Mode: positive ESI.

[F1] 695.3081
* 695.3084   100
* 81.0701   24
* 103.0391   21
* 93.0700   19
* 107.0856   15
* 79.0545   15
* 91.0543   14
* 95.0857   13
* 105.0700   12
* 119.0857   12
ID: By mass alone: 119.0857 C9H11+, 107.0856 C8H11+, 105.0700 C8H9+, 103.0391 C4H7O3+, 95.0857 C7H11+, 93.0700 C7H9+, 91.0543 C7H7+, 81.0701 C6H9+, 79.0545 C6H7+. Ranked ion formulas (unconfirmed): C38H47O12+ (100% of fragment height). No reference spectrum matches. Retention 13.0 min.

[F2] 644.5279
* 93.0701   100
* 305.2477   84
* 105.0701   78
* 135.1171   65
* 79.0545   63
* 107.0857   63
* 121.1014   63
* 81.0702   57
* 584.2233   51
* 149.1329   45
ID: Ion C40H70NO5+, likely [M+NH4]+ of C40H66O5; structure open. Likely class: Prenol lipids. Estimated probability 0.89. Retention 13.2 min.
Peak assignments: 79.0545 C6H7+ | 81.0702 C6H9+ | 93.0701 C7H9+ | 105.0701 C8H9+ | 107.0857 C8H11+ | 135.1171 C10H15+ | 149.1329 C11H17+ | 305.2477 C20H33O2+

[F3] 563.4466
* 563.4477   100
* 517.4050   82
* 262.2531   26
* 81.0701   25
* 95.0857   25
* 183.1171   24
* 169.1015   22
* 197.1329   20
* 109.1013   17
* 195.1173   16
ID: Precursor loses C2H6O to 517.4050. By mass alone: 169.1015 C13H13+, 109.1013 C8H13+, 95.0857 C7H11+, 81.0701 C6H9+. Formula: undetermined. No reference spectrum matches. Retention 13.2 min.

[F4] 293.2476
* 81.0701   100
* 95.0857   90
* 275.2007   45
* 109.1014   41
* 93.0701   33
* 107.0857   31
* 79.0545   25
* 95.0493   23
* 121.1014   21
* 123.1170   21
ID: A weak lead: FA 18:3 methyl ester, C19H32O2, [M+H]+. Estimated probability 0.80. Retention 13.3 min.
Peak assignments: 79.0545 C6H7+ | 81.0701 C6H9+ | 93.0701 C7H9+ | 95.0493 C6H7O+ | 95.0857 C7H11+ | 107.0857 C8H11+ | 109.1014 C8H13+ | 123.1170 C9H15+

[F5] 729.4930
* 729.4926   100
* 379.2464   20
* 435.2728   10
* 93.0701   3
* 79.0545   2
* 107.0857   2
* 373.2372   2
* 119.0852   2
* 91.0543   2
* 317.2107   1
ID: By mass alone: 119.0852 C9H11+, 107.0857 C8H11+, 93.0701 C7H9+, 91.0543 C7H7+, 79.0545 C6H7+. Ranked ion formulas (unconfirmed): C41H70NaO9+ (100% of fragment height). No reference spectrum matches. Retention 13.3 min.

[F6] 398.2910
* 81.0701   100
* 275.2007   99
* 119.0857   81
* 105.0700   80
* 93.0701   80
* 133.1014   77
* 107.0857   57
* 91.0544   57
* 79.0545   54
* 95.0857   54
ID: Ion C22H40NO5+, likely [M+NH4]+ of C22H36O5; structure open. Estimated probability 0.85. Retention 13.3 min.
Peak assignments: 79.0545 C6H7+ | 81.0701 C6H9+ | 91.0544 C7H7+ | 93.0701 C7H9+ | 95.0857 C7H11+ | 105.0700 C8H9+ | 107.0857 C8H11+ | 119.0857 C9H11+ | 133.1014 C10H13+

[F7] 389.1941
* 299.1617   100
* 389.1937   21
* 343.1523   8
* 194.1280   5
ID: Ion C20H30NaO6+, likely [M+Na]+ of C20H30O6; structure open. Estimated probability 0.85. Retention 13.3 min.
Peak assignments: 299.1617 C17H24NaO3+ | 343.1523 C18H24NaO5+ | 389.1937 C20H30NaO6+ precursor

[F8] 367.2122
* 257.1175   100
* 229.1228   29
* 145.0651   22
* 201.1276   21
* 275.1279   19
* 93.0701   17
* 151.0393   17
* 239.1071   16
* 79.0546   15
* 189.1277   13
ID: Ion C20H31O6+, likely [M+H]+ of C20H30O6; structure open. Another ion of the same compound would help confirm this. Estimated probability 0.81. Retention 13.3 min.
Peak assignments: 79.0546 C6H7+ | 93.0701 C7H9+ | 145.0651 C10H9O+ | 151.0393 C8H7O3+ | 189.1277 C13H17O+ | 201.1276 C14H17O+

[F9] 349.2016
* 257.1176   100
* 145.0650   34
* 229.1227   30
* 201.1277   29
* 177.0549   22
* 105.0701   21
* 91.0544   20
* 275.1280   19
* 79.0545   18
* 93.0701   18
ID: Tentative composition C20H29O5+. Estimated probability 0.68. Retention 13.3 min.
Peak assignments: 79.0545 C6H7+ | 91.0544 C7H7+ | 93.0701 C7H9+ | 105.0701 C8H9+ | 145.0650 C10H9O+ | 177.0549 C10H9O3+ | 201.1277 C14H17O+ | 229.1227 C15H17O2+ | 275.1280 C16H19O4+

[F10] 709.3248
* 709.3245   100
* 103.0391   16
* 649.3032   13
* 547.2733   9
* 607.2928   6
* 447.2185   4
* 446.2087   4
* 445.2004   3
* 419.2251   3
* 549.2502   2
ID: Precursor loses C2H4O2 to 649.3032, C6H10O5 to 547.2733. By mass alone: 103.0391 C4H7O3+. Formula: undetermined. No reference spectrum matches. Retention 13.4 min.

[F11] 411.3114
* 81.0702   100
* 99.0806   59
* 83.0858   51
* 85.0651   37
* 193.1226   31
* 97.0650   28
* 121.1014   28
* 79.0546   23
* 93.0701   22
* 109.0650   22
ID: Tentative composition C24H43O5+. Another ion of the same compound would help confirm this. Estimated probability 0.82. Retention 13.5 min.
Peak assignments: 79.0546 C6H7+ | 81.0702 C6H9+ | 83.0858 C6H11+ | 85.0651 C5H9O+ | 93.0701 C7H9+ | 97.0650 C6H9O+ | 99.0806 C6H11O+ | 109.0650 C7H9O+ | 193.1226 C12H17O2+

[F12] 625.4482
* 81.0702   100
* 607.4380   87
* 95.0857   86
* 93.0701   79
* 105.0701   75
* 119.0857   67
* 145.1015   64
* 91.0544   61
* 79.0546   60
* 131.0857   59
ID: Precursor loses H2O to 607.4380. Ranked ion formulas (unconfirmed): C39H61O6+ (100% of fragment height); C36H65O6S+ (100% of fragment height). The first would be C39H60O6 as [M+H]+. Assuming C39H61O6+: main product ions: 607.4380 C39H59O5+, 145.1015 C11H13+, 131.0857 C10H11+, 119.0857 C9H11+, 105.0701 C8H9+, 95.0857 C7H11+, 93.0701 C7H9+, 91.0544 C7H7+, 81.0702 C6H9+, 79.0546 C6H7+. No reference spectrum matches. Retention 13.5 min.

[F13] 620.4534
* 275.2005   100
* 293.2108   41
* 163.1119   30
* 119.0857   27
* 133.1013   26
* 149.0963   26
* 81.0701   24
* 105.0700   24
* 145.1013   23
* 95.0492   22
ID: Tentative composition C36H62NO7+. Estimated probability 0.81. Retention 13.7 min.
Peak assignments: 81.0701 C6H9+ | 95.0492 C6H7O+ | 105.0700 C8H9+ | 119.0857 C9H11+ | 133.1013 C10H13+ | 145.1013 C11H13+ | 149.0963 C10H13O+ | 163.1119 C11H15O+ | 275.2005 C18H27O2+ | 293.2108 C18H29O3+

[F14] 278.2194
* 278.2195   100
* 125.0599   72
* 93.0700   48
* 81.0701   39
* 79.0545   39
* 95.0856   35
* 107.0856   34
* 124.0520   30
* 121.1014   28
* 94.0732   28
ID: A weak lead: FA 18:3;O, C18H30O3, [M+H-H2O]+. The selected precursor is its M+1 isotope peak. Estimated probability 0.50. Retention 13.8 min.

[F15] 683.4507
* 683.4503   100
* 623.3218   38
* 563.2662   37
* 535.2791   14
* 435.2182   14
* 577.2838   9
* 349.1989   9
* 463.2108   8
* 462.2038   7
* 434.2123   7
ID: Formula: undetermined. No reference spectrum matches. Retention 13.9 min.

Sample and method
Organism listed for the study: Solanum lycopersicum
Instrument: Q Exactive
Run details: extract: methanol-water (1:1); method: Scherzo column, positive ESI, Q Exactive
Title: Tomato Endophyte Positive Mode
